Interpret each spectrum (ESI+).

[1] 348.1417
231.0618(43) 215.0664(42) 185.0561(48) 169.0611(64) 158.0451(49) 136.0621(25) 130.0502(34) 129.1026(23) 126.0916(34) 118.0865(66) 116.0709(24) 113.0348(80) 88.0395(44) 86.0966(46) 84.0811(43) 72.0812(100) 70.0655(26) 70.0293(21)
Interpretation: By mass alone: 118.0865 C5H12NO2+, 113.0348 C4H5N2O2+, 72.0812 C4H10N+. Ranked ion formulas (unconfirmed): C14H26N3O3S2+ (score 0.10, explains 73%). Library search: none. Eluted at 26 s.

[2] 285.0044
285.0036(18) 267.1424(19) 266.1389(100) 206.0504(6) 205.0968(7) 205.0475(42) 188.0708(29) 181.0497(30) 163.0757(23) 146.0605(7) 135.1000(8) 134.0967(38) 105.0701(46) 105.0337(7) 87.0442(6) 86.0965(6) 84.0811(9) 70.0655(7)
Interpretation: Precursor loses SO3 to 205.0475. By mass alone: 84.0811 C5H10N+, 70.0655 C4H8N+. Formula: undetermined. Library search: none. Eluted at 38 s.

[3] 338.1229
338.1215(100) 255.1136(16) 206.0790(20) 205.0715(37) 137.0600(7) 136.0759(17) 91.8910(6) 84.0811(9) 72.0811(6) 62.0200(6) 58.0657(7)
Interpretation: By mass alone: 137.0600 C8H9O2+, 136.0759 C8H10NO+, 84.0811 C5H10N+. Ranked ion formulas (unconfirmed): C16H20NO7+ (score 0.20, explains 74%). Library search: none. Eluted at 43 s.

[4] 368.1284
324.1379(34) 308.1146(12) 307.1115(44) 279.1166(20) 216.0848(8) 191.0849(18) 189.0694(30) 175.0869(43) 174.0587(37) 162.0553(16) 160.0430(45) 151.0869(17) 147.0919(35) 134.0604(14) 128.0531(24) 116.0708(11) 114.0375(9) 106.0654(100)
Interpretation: Precursor loses CO2 to 324.1379. Tentatively CC1(C)SC(C(NC(=O)C(N)c2ccccc2)C(=O)O)NC1C(=O)O or a related isomer (C16H21N3O5S, [M+H]+). (p = 0.59). Eluted at 65 s.
Chance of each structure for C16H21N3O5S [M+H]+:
  CC1(C)SC(C(NC(=O)C(N)c2ccccc2)C(=O)O)NC1C(=O)O, p=0.59
  something else, p=0.41

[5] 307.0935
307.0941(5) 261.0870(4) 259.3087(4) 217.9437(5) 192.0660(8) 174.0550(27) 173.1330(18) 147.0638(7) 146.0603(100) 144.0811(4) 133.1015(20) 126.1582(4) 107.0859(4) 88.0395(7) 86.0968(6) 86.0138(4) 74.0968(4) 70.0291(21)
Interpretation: [M+H]+ of C14H14N2O6; best candidate, uncertain: 2-oxindole-3-acetyl-aspartic acid, O=C(O)CC(NC(=O)CC1C(=O)Nc2ccccc21)C(=O)O. Class: Carboxylic acids and derivatives. (p = 0.63). Eluted at 107 s.
Chance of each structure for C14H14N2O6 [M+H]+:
  2-oxindole-3-acetyl-aspartic acid, O=C(O)CC(NC(=O)CC1C(=O)Nc2ccccc21)C(=O)O, p=0.63
  something else, p=0.37

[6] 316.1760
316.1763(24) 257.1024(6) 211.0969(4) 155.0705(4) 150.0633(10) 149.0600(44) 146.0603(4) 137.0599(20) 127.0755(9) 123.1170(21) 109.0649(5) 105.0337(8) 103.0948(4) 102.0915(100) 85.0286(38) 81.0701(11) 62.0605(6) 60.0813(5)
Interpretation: A weak lead: CAR 8:2;O2, C15H25NO6, [M+H]+. (p = 0.53). Eluted at 119 s.

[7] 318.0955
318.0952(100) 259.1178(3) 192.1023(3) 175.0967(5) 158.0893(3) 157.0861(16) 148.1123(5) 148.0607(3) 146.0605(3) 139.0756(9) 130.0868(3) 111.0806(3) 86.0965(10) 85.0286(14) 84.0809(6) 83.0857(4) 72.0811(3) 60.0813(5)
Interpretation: By mass alone: 157.0861 C8H13O3+, 86.0965 C5H12N+, 85.0286 C4H5O2+. Ranked ion formulas (unconfirmed): C11H21KNO7+ (score 0.10, explains 88%); C14H17NNaO6+ (score 0.10, explains 92%). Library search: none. Eluted at 127 s.

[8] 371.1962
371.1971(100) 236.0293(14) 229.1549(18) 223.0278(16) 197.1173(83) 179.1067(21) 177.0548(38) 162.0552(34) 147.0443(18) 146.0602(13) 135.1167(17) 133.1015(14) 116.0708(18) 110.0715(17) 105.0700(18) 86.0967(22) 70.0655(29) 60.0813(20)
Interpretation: Best ion formula, uncertain: C21H27N2O4+. A better scan would help confirm this. (p = 0.71). Eluted at 140 s.
Chance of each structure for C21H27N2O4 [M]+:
  C[N+](C)(C)C(Cc1ccc(O)cc1)C(=O)NC(Cc1ccccc1)C(=O)O (in silico), p=0.14
  something else, p=0.86

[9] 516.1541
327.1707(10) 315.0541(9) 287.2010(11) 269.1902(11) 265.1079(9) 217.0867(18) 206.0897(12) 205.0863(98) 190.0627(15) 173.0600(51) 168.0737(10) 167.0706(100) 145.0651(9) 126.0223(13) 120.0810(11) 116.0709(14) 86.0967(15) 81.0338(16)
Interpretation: Main product ions: 217.0867 C13H13O3+, 205.0863 C12H13O3+, 173.0600 C11H9O2+, 167.0706 C9H11O3+. Best ion formula, uncertain: C22H30NO11S+. (p = 0.78). Eluted at 168 s.

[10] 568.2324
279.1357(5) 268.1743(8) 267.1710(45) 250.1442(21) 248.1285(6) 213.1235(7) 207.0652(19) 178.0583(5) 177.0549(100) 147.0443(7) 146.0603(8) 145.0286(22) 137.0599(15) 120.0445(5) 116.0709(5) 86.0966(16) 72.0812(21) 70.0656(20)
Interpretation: By mass alone: 86.0966 C5H12N+, 72.0812 C4H10N+, 70.0656 C4H8N+. Formula: undetermined. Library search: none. Eluted at 169 s.

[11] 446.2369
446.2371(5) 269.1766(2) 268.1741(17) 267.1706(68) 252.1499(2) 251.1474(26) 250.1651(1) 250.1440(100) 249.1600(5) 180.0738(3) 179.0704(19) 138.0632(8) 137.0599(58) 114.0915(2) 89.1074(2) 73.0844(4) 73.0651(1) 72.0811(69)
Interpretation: [M+H]+ of C24H32N2O6; best candidate, uncertain: JBIR-94, COc1cc(CCC(=O)NCCCCNC(=O)CCc2ccc(O)c(OC)c2)ccc1O. What was isolated is the M+1 isotope of that ion. (p = 0.57). Eluted at 177 s.

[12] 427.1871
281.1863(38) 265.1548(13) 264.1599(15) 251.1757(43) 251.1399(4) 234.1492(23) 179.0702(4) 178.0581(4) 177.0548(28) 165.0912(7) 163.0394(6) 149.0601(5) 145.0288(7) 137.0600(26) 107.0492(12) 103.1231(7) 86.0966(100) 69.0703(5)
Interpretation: Best ion formula, uncertain: C23H27N2O6+. (p = 0.64). Eluted at 183 s.

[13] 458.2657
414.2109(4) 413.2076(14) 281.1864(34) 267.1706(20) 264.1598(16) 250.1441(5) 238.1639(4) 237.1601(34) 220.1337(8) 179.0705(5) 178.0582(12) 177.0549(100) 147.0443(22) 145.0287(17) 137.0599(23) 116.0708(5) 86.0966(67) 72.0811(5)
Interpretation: Precursor loses C2H7N to 413.2076. Fragment formulas: 281.1864 C15H25N2O3+, 237.1601 C13H21N2O2+, 177.0549 C10H9O3+, 86.0966 C5H12N+. Best ion formula, uncertain: C25H36N3O5+. (p = 0.68). Eluted at 183 s.

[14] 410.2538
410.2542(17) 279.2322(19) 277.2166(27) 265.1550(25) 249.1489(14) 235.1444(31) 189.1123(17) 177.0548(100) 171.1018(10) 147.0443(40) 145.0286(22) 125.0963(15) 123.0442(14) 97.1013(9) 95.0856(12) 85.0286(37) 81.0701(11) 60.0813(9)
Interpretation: Main product ions: 277.2166 C18H29O2+, 177.0548 C10H9O3+, 147.0443 C9H7O2+, 85.0286 C4H5O2+. Best ion formula, uncertain: C22H36NO6+. (p = 0.55). Eluted at 194 s.

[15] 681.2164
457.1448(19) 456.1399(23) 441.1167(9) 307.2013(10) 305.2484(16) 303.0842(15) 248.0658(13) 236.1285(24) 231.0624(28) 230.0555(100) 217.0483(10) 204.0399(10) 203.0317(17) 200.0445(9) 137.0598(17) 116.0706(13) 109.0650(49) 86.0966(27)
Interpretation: By mass alone: 116.0706 C5H10NO2+, 109.0650 C7H9O+, 86.0966 C5H12N+. Formula: undetermined. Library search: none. Eluted at 202 s.

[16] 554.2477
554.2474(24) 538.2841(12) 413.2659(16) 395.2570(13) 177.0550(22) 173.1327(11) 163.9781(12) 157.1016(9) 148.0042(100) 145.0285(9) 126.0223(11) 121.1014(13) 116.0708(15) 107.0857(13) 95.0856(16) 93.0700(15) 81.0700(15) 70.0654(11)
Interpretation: By mass alone: 116.0708 C5H10NO2+, 95.0856 C7H11+, 93.0700 C7H9+. Formula: undetermined. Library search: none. Eluted at 208 s.

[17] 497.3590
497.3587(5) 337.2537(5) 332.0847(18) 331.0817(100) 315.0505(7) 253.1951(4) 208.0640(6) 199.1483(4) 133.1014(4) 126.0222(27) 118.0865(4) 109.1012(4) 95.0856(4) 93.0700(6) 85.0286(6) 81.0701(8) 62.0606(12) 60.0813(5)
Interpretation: By mass alone: 85.0286 C4H5O2+, 81.0701 C6H9+, 62.0606 C2H8NO+. Formula: undetermined. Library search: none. Eluted at 221 s.

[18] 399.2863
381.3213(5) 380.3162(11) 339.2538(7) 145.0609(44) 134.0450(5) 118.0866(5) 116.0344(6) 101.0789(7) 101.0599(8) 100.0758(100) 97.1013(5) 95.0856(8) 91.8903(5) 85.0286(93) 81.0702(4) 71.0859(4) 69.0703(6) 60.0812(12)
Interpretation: Best ion formula, uncertain: C21H39N2O5+. Another ion of the same compound would help confirm this. (p = 0.89). Eluted at 298 s.

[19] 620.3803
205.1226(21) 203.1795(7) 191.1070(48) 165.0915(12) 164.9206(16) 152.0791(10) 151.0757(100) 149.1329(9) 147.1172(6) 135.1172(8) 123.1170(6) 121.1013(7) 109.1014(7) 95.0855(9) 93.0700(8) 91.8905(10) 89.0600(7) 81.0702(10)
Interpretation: Main product ions: 205.1226 C13H17O2+, 191.1070 C12H15O2+, 165.0915 C10H13O2+, 151.0757 C9H11O2+. Best ion formula, uncertain: C34H54NO9+. (p = 0.80). Eluted at 318 s.

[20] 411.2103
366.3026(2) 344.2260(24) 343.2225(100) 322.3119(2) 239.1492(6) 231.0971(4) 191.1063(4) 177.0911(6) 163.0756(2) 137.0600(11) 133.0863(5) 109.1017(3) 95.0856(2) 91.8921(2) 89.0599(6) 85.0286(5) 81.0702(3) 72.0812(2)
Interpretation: By mass alone: 137.0600 C8H9O2+, 89.0599 C4H9O2+, 85.0286 C4H5O2+. Formula: undetermined. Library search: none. Eluted at 326 s.

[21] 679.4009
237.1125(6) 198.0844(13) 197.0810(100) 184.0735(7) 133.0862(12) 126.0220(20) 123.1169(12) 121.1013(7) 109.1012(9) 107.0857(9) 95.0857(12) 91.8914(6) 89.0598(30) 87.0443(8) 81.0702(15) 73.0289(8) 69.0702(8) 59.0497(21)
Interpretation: Fragment formulas: 197.0810 C10H13O4+, 126.0220 C2H8NO3S+, 81.0702 C6H9+, 59.0497 C3H7O+. Best ion formula, uncertain: C36H59N2O8S+. (p = 0.52). Eluted at 366 s.

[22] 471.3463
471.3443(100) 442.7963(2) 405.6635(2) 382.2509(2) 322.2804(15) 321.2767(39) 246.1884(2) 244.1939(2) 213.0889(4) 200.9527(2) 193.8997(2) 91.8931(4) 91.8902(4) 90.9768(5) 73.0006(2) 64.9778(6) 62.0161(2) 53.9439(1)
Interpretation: Best ion formula, uncertain: C28H48NaO4+. A better scan would help confirm this. (p = 0.71). Eluted at 375 s.

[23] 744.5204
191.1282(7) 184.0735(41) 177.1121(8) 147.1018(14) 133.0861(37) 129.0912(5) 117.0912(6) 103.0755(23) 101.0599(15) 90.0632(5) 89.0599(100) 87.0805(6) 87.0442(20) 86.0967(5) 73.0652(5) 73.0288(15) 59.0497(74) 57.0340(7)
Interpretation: By mass alone: 133.0861 C6H13O3+, 89.0599 C4H9O2+, 59.0497 C3H7O+. Ranked ion formulas (unconfirmed): C40H75NO9P+ (score 0.10, explains 97%). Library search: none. Eluted at 402 s.

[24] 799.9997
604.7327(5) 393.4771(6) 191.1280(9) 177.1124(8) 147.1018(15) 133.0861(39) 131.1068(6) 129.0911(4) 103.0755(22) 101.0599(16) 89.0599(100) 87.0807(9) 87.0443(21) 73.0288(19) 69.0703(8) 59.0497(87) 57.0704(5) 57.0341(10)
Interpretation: By mass alone: 133.0861 C6H13O3+, 89.0599 C4H9O2+, 59.0497 C3H7O+. Formula: undetermined. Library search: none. Eluted at 425 s.

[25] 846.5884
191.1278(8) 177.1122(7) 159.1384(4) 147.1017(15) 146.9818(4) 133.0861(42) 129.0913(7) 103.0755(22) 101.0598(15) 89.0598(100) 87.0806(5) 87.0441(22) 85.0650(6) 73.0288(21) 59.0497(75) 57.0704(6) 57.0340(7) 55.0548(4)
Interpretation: By mass alone: 133.0861 C6H13O3+, 89.0598 C4H9O2+, 59.0497 C3H7O+. Formula: undetermined. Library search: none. Eluted at 489 s.

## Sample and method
Species: Mus musculus
MS platform: Q Exactive
Material: feces
Method: C18 positive mode DDA Q Exactive
Data set: Maternal Infant Mouse Antibiotics
MassIVE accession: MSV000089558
